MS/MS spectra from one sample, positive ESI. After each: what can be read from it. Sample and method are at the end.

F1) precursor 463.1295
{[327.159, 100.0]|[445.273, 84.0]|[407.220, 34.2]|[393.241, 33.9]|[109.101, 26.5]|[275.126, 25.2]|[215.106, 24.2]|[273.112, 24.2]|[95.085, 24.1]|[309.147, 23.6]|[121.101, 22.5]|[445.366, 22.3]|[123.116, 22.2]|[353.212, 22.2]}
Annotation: Small ions: 121.101 C9H13+, 109.101 C8H13+, 95.085 C7H11+. Observed at 453 s.

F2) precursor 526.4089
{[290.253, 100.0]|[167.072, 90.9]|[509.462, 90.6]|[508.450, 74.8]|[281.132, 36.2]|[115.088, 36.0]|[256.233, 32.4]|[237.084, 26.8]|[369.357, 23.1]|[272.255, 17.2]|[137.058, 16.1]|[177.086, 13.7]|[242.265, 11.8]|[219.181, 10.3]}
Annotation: Best ion formula, uncertain: C30H56NO6+. A better scan would help confirm this. Some main peaks are unassigned, so the spectrum may be mixed. Observed at 454 s.

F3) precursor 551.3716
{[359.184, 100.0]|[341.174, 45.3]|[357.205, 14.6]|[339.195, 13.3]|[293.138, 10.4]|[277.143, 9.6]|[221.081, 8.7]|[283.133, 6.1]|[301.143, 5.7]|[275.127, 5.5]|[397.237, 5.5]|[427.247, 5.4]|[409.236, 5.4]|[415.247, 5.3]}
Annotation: Likely formula C35H50O5 ([M+H]+, ion C35H51O5+). Class: Prenol lipids. Observed at 454 s.

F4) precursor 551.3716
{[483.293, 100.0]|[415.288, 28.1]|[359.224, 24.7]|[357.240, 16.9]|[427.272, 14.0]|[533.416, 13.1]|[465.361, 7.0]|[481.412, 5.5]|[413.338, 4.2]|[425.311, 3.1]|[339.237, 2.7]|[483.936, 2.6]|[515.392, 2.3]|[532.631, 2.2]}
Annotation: Best ion formula, uncertain: C35H51O5+. A better scan would help confirm this. Some main peaks are unassigned, so the spectrum may be mixed. Observed at 454 s.

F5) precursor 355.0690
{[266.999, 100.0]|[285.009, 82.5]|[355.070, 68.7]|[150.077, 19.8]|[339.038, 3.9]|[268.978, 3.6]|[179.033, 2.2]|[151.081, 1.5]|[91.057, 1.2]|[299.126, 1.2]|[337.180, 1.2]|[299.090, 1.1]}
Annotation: Likely siloxane background ion. Observed at 456 s.

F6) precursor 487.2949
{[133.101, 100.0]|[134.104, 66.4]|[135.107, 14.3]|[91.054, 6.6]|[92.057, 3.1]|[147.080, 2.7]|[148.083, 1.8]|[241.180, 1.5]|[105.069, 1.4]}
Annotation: Small ions: 133.101 C10H13+, 91.054 C7H7+. Tentative formulas, best first: C31H39N2O3+, score 0.20. Observed at 456 s.

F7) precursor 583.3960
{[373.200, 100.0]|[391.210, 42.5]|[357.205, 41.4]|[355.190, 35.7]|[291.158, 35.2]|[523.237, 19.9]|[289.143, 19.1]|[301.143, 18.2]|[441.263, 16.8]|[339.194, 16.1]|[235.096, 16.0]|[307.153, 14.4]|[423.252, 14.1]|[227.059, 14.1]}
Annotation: Tentative formulas, best first: C36H55O6+, score 0.24. Observed at 456 s.

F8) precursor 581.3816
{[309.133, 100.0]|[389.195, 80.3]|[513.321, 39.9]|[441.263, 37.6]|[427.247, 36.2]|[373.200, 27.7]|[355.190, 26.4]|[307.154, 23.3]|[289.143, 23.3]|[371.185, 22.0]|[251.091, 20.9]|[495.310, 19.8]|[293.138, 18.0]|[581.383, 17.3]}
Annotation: Mass differences fit C5H8 to 513.321. Best ion formula, uncertain: C36H53O6+. Observed at 458 s.

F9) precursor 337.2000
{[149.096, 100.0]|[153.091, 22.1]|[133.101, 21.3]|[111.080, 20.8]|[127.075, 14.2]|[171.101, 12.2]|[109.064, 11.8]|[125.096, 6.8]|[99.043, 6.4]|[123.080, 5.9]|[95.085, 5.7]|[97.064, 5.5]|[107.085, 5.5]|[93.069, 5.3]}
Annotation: Best ion formula, uncertain: C19H29O5+. This spectrum alone may not be enough to confirm it. Observed at 458 s.

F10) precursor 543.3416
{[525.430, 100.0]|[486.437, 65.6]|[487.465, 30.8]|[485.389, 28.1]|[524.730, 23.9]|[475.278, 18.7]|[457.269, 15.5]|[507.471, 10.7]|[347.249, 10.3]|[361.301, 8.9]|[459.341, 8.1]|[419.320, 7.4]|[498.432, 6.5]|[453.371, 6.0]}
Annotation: Mass differences fit C5H8 to 475.278. Best ion formula, uncertain: C31H47N2O6+. A better scan would help confirm this. Some main peaks are unassigned, so the spectrum may be mixed. Observed at 460 s.

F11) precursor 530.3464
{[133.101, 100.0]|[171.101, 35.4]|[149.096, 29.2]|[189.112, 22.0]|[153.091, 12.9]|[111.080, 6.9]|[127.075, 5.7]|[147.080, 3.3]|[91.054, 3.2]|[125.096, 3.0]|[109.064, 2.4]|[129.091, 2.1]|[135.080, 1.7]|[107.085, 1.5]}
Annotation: Likely formula C31H44O6 ([M+NH4]+, ion C31H48NO6+). Observed at 460 s.

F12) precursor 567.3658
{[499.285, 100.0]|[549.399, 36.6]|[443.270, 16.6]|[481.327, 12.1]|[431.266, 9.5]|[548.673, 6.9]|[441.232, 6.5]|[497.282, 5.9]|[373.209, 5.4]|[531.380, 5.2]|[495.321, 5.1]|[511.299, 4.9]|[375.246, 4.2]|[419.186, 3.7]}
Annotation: The ion is C35H51O6+. A better scan would help confirm this. Some main peaks are unassigned, so the spectrum may be mixed. Observed at 462 s.

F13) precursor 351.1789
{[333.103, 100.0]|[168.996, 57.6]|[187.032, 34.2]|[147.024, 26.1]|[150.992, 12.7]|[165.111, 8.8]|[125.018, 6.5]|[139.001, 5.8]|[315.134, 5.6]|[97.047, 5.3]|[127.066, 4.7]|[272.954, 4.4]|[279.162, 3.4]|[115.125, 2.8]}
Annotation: The ion is C19H27O6+. A better scan would help confirm this. Some main peaks are unassigned, so the spectrum may be mixed. Observed at 462 s.

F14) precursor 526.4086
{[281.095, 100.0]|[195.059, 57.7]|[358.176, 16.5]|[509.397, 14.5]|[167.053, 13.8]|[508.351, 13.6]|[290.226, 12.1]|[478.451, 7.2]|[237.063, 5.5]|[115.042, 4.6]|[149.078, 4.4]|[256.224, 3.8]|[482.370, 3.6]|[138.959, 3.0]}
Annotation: The ion is C30H56NO6+. A better scan would help confirm this. Observed at 463 s.

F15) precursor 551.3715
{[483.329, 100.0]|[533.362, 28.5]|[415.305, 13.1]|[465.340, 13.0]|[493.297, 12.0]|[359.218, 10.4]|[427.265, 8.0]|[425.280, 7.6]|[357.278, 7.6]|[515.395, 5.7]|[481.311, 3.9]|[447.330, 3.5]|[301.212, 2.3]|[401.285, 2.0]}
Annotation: Mass differences fit H2O to 533.362. Best ion formula, uncertain: C35H51O5+. A better scan would help confirm this. Observed at 464 s.

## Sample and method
Source given for the study: soil microbial community
MS platform: LTQ Orbitrap Velos Pro
This injection: method: LC-MS/MS positive mode, reversed-phase lipidomics; material: arid grassland soil; treatment: rewetting with water to 19% gravimetric water; time: 90 min after wet-up
Dataset: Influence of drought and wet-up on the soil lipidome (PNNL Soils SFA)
Keywords: soil lipidomics, drought, wet-up
MassIVE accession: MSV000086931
